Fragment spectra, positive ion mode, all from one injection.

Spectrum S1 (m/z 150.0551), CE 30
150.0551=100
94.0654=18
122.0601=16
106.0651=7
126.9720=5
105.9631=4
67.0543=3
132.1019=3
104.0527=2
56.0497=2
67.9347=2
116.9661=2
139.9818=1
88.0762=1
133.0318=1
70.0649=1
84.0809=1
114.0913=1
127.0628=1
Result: Tentatively Pyridoxal, Cc1ncc(CO)c(C=O)c1O or a related isomer (C8H9NO3, [M+H-H2O]+). (p = 0.52). tR 2.0 min.
Chance of each structure for C8H9NO3 [M+H-H2O]+: Pyridoxal, Cc1ncc(CO)c(C=O)c1O, p=0.14; not listed, p=0.86
Peaks: 67.0543: C5H7+ (C3HNO2 lost); 94.0654: C6H8N+ (C2O2 lost); 106.0651: C7H8N+ (CO2 lost); 122.0601: C7H8NO+ (CO lost); 150.0551: C8H8NO2+ precursor

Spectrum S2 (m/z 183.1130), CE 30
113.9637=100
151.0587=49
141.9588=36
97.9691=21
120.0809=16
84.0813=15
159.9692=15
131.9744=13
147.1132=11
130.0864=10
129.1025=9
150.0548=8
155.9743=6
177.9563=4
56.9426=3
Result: Fragments with one fitting formula: 130.0864 C6H12NO2+, 129.1025 C6H13N2O+, 120.0809 C8H10N+, 84.0813 C5H10N+. Possible markers: 120.0809 (phenylalanine immonium). The spectrum may be mixed. tR 2.0 min.

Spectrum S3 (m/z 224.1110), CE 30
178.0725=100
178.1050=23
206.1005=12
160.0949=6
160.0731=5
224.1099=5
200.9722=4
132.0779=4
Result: Unknown. The spectrum may be mixed. tR 2.0 min.

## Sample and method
MS platform: Thermo Q Exactive Orbitrap
Run type: pooled QC
Run details: chromatography: Reversed phase; Thermo Hypersil GOLD aQ (100 x 2.1mm,1.9um); material: Feces
Project: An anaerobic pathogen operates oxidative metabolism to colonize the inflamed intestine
